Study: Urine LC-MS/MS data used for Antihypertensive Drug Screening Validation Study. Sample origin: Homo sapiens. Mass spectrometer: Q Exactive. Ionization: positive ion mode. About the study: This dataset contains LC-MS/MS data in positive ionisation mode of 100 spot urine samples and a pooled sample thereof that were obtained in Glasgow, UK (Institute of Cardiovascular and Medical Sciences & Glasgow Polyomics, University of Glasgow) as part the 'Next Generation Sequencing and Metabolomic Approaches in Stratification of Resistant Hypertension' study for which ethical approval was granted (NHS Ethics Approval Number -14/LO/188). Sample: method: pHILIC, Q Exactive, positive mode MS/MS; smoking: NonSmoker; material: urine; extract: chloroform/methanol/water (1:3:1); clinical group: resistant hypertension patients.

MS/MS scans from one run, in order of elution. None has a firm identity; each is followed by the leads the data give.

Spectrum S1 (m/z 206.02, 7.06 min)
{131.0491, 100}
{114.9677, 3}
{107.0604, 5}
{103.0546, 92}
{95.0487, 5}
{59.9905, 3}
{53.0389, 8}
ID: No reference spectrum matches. No confident formula. Small ions: 53.0389 C4H5+.

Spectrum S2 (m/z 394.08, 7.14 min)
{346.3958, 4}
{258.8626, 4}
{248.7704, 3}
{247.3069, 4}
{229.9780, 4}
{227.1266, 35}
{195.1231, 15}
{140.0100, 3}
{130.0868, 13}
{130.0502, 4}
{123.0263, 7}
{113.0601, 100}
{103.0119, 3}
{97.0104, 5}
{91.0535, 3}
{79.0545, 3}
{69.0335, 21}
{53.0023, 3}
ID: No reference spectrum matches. No confident formula. Small ions: 130.0868 C6H12NO2+, 113.0601 C6H9O2+, 69.0335 C4H5O+.

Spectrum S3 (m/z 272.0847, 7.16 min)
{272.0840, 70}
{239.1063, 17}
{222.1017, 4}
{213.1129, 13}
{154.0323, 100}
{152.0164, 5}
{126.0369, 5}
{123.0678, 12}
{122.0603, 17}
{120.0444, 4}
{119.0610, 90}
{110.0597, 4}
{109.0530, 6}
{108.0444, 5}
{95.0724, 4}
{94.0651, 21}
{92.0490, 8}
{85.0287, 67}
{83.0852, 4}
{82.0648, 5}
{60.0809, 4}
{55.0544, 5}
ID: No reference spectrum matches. No confident formula. Small ions: 94.0651 C6H8N+, 85.0287 C4H5O2+, 55.0544 C4H7+.

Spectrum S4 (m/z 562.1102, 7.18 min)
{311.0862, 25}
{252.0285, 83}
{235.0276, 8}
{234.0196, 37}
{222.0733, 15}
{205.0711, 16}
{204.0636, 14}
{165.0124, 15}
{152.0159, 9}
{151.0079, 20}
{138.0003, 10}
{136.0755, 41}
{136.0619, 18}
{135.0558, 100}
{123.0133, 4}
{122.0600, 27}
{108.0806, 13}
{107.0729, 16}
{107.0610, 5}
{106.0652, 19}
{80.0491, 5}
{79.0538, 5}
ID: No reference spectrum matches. No confident formula. Small ions: 136.0755 C8H10NO+, 122.0600 C7H8NO+, 108.0806 C7H10N+, 106.0652 C7H8N+, 80.0491 C5H6N+.

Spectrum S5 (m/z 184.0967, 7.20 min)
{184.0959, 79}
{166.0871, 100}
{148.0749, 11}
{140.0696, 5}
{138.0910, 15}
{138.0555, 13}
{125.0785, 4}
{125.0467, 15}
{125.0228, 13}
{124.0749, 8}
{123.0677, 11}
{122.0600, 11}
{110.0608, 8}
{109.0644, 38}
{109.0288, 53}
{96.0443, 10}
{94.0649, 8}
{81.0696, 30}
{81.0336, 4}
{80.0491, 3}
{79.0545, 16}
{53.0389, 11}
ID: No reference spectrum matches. No confident formula. Small ions: 138.0910 C8H12NO+, 138.0555 C7H8NO2+, 122.0600 C7H8NO+, 109.0644 C7H9O+, 109.0288 C6H5O2+, 96.0443 C5H6NO+, 94.0649 C6H8N+, 81.0696 C6H9+, 79.0545 C6H7+, 53.0389 C4H5+.

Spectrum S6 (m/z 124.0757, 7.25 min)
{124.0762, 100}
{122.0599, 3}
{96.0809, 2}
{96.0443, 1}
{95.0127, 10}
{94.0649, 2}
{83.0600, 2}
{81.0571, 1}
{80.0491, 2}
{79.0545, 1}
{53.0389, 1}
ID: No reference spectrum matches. No confident formula. Small ions: 122.0599 C7H8NO+, 96.0809 C6H10N+, 96.0443 C5H6NO+, 94.0649 C6H8N+, 83.0600 C4H7N2+, 80.0491 C5H6N+, 53.0389 C4H5+.

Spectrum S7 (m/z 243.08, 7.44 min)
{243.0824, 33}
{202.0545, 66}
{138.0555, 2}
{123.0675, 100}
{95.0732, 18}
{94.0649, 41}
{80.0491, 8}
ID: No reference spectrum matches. No confident formula. Small ions: 94.0649 C6H8N+, 80.0491 C5H6N+.

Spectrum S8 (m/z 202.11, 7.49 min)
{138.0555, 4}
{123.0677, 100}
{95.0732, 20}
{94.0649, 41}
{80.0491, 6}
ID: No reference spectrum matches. No confident formula. Small ions: 94.0649 C6H8N+, 80.0491 C5H6N+.

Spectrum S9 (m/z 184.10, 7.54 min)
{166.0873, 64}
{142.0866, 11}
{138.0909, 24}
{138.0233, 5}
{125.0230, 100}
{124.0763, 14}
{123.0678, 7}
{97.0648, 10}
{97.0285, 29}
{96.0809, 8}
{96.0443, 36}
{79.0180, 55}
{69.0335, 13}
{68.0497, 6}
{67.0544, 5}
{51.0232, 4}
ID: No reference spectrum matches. No confident formula.

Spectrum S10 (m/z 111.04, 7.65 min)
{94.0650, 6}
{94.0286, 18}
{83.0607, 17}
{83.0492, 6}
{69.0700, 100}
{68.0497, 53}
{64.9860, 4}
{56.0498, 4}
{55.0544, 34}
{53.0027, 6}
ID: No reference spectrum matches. No confident formula. Small ions: 55.0544 C4H7+.

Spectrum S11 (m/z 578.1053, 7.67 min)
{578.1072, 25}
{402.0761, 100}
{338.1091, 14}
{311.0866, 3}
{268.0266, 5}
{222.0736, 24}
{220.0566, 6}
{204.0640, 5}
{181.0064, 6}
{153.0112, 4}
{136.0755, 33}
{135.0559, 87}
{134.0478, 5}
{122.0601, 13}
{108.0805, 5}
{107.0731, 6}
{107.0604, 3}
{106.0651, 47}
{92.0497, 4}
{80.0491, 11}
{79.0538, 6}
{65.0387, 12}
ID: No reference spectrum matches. No confident formula. Small ions: 136.0755 C8H10NO+, 122.0601 C7H8NO+, 108.0805 C7H10N+, 106.0651 C7H8N+, 80.0491 C5H6N+, 79.0538 C6H7+, 65.0387 C5H5+.

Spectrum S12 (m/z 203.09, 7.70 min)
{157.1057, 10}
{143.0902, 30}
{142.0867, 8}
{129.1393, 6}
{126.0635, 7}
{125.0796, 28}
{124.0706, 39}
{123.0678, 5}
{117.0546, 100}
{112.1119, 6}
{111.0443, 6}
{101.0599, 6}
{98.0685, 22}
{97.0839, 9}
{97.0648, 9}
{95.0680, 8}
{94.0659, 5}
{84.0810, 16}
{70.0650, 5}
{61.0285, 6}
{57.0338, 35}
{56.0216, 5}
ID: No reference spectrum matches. No confident formula. Small ions: 117.0546 C5H9O3+, 111.0443 C6H7O2+, 101.0599 C5H9O2+, 97.0648 C6H9O+, 84.0810 C5H10N+, 61.0285 C2H5O2+, 57.0338 C3H5O+.

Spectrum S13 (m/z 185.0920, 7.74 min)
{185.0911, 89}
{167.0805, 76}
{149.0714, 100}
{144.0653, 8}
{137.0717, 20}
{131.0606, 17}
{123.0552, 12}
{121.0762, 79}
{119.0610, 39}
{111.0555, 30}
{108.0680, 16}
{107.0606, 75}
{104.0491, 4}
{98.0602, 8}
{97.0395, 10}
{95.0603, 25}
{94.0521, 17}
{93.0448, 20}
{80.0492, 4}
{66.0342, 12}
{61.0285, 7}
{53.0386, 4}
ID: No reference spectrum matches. No confident formula. Small ions: 144.0653 C6H10NO3+, 123.0552 C6H7N2O+, 121.0762 C7H9N2+, 111.0555 C5H7N2O+, 107.0606 C6H7N2+, 98.0602 C5H8NO+, 97.0395 C4H5N2O+, 95.0603 C5H7N2+, 93.0448 C5H5N2+, 66.0342 C4H4N+, 61.0285 C2H5O2+.

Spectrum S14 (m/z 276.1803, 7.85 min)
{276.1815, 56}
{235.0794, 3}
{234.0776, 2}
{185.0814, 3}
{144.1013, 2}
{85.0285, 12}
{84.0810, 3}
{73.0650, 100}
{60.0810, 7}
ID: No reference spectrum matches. No confident formula. Small ions: 85.0285 C4H5O2+, 73.0650 C4H9O+, 60.0810 C3H10N+.

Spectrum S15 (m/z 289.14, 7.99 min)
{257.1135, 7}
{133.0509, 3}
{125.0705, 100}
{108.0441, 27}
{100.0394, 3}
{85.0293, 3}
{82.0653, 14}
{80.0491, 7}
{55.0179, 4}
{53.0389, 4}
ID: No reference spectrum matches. No confident formula. Small ions: 108.0441 C6H6NO+, 82.0653 C5H8N+, 80.0491 C5H6N+.
